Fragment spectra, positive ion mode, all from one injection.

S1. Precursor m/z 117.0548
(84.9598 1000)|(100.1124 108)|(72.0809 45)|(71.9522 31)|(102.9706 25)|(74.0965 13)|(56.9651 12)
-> Best ion formula, uncertain: C5H9O3+. May be an in-source fragment. Much of the strong signal is not assigned to this ion. The spectrum may be mixed. RT = 196 s Collision energy 32.

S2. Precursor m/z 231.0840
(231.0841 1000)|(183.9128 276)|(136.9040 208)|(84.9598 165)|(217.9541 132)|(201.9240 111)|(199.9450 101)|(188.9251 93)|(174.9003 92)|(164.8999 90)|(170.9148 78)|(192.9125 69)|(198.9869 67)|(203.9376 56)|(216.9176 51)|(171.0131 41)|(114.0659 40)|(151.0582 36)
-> Likely inorganic or metal-containing ion. RT = 197 s Collision energy 32.

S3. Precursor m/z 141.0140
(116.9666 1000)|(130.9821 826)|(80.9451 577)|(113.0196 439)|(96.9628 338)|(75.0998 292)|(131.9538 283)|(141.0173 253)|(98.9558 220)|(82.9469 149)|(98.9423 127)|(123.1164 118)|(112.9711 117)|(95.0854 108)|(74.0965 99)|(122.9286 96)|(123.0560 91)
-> Likely inorganic or metal-containing ion. The spectrum may be mixed. RT = 198 s Collision energy 32.

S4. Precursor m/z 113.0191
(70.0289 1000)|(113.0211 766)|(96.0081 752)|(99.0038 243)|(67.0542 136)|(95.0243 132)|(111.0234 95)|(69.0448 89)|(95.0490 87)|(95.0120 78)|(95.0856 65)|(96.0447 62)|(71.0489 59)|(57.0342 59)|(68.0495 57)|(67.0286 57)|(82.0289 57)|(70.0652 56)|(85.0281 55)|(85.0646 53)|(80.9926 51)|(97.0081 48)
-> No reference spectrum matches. No confident formula. The spectrum may be mixed. RT = 198 s Collision energy 32.

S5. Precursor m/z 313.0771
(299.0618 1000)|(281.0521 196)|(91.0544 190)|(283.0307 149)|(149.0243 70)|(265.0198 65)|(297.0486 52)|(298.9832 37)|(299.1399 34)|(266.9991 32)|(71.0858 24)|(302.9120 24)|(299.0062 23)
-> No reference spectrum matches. No confident formula. Fragments with one fitting formula: 91.0544 C7H7+. Possible markers: 91.0544 (benzyl or tropylium). The spectrum may be mixed. RT = 198 s Collision energy 32.

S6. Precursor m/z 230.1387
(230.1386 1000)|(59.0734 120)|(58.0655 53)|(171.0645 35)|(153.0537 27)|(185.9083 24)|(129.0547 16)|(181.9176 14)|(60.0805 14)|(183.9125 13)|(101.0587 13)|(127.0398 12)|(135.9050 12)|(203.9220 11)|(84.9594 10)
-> The ion is C11H20NO4+. This scan alone may not settle the call. RT = 200 s Collision energy 32.
Peak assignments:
- 230.1386 C11H20NO4+ precursor
- 171.0645 C8H11O4+ (loss of C3H9N)
- 129.0547 C6H9O3+
- 127.0398 C6H7O3+
- 60.0805 C3H10N+
- 58.0655 C3H8N+

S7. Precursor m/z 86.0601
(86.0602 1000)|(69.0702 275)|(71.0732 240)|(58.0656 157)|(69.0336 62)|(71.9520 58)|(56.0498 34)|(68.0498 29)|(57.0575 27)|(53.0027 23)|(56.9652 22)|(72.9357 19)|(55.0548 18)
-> The ion is C4H8NO+. May be an in-source fragment. The spectrum may be mixed. RT = 200 s Collision energy 32.

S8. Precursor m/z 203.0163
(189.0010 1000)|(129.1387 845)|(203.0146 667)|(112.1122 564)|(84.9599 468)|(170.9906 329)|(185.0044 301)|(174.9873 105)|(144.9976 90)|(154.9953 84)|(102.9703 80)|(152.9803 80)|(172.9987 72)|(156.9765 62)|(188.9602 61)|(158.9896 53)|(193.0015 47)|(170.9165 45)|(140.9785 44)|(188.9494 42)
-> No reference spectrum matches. No confident formula. Neutral losses: CH4O to 170.9906. The spectrum may be mixed. RT = 201 s Collision energy 32.

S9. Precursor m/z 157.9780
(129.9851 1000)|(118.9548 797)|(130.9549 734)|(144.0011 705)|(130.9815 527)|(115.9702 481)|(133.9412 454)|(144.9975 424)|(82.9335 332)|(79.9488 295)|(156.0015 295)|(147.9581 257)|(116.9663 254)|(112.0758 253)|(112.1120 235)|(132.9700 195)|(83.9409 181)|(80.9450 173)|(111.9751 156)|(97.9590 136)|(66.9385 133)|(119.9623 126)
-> Likely inorganic or metal-containing ion. The spectrum may be mixed. RT = 201 s Collision energy 32.

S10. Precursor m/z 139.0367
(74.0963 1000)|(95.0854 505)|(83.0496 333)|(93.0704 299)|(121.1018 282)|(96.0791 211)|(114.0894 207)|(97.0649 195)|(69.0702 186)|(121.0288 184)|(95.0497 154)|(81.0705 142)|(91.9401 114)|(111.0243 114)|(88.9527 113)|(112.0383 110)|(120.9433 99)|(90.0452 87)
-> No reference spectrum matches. No confident formula. Fragments with one fitting formula: 83.0496 C5H7O+. The spectrum may be mixed. RT = 201 s Collision energy 32.

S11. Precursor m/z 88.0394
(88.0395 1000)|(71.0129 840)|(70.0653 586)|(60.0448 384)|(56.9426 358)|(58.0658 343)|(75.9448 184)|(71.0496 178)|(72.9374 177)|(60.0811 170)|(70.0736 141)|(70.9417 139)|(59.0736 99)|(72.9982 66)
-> Ion C3H6NO2+, likely [M+H]+ of C3H5NO2; structure open. The spectrum may be mixed. RT = 201 s Collision energy 32.

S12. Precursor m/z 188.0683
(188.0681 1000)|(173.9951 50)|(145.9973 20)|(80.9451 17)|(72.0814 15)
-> The ion is C9H11NNaO2+. Another ion of the same compound would help confirm this. RT = 201 s Collision energy 32.

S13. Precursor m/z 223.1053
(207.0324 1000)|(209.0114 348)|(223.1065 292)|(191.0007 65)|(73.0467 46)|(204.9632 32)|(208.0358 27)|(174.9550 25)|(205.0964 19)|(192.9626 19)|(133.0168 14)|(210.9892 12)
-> Likely siloxane background ion. The spectrum may be mixed. RT = 201 s Collision energy 32.

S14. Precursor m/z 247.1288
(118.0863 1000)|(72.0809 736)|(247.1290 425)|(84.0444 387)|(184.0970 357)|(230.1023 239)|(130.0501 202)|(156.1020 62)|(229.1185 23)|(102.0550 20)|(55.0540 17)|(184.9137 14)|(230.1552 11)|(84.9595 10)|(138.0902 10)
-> Likely gamma-glutamylvaline, CC(C)C(NC(=O)CCC(N)C(=O)O)C(=O)O (C10H18N2O5, [M+H]+). Class: Carboxylic acids and derivatives. RT = 202 s Collision energy 32.
Possible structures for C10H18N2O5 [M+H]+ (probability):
- gamma-glutamylvaline, CC(C)C(NC(=O)CCC(N)C(=O)O)C(=O)O, p=71%
- 2-amino-5-[[(1S)-1-carboxybutyl]amino]-5-oxopentanoic acid, CCCC(NC(=O)CCC(N)C(=O)O)C(=O)O, p=4%
- not listed, p=25%
Peak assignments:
- 247.1290 C10H19N2O5+ precursor
- 230.1023 C10H16NO5+ (loss of NH3)
- 184.0970 C9H14NO3+ (loss of CH5NO2)
- 156.1020 C8H14NO2+ (loss of C2H5NO3)
- 130.0501 C5H8NO3+
- 118.0863 C5H12NO2+
- 84.0444 C4H6NO+
- 72.0809 C4H10N+ valine immonium

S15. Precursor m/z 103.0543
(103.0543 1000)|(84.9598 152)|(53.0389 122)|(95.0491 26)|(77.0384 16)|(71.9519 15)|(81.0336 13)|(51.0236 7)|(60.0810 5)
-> The ion is C8H7+. The spectrum may be mixed. RT = 202 s Collision energy 32.

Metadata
Organism: Homo sapiens
Mass spectrometer: Thermo Q Exactive HF-X Orbitrap
Sample: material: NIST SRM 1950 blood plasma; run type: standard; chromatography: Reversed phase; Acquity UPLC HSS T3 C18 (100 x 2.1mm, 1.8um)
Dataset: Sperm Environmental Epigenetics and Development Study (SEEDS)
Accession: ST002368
